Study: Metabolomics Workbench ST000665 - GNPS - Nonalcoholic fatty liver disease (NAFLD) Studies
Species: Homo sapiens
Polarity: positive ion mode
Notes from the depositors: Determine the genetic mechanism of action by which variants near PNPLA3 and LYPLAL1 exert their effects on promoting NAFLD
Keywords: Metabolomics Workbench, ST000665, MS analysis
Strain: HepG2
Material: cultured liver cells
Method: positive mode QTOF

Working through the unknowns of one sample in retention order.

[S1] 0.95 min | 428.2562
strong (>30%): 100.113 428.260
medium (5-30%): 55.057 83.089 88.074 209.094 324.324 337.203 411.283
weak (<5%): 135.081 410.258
Small ions: 135.081 C9H11O+, 100.113 C6H14N+.

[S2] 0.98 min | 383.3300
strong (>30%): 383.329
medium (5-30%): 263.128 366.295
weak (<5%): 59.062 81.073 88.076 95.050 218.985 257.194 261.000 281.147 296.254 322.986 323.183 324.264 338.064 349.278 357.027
Small ions: 95.050 C6H7O+, 88.076 C4H10NO+, 59.062 C2H7N2+.

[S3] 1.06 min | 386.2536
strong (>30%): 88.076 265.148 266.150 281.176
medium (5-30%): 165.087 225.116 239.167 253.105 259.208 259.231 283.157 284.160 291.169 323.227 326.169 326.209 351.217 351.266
Small ions: 88.076 C4H10NO+. Formula candidates: C20H36NO6+ (49% of fragment height).

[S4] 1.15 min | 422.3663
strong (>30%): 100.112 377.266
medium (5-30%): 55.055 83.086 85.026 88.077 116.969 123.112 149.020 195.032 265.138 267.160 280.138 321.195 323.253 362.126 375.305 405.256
Small ions: 100.112 C6H14N+, 88.077 C4H10NO+, 83.086 C6H11+, 55.055 C4H7+.

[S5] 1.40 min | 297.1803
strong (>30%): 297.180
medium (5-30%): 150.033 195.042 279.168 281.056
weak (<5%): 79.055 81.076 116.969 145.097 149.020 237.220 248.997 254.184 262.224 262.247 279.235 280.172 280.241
Small ions: 145.097 C6H13N2O2+, 79.055 C6H7+.

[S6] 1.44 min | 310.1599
strong (>30%): 310.158 [precursor]
medium (5-30%): 294.128 [C22H16N+ loss of CH4] 295.137 [C22H17N+•]
weak (<5%): 99.044 108.923 149.024 149.062 181.080 195.034 216.085 293.122 293.155 293.179 293.205
Tentative composition C23H20N+. (p = 0.68)

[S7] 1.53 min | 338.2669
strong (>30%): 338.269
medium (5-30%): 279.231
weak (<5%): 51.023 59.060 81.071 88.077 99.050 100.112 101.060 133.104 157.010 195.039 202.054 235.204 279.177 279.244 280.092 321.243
The ion is C18H37NNaO3+. This ion alone may not settle the call.

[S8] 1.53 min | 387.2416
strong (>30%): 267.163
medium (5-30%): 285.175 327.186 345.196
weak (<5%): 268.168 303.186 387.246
Formula candidates: C18H35N4O3S+ (84% of fragment height).
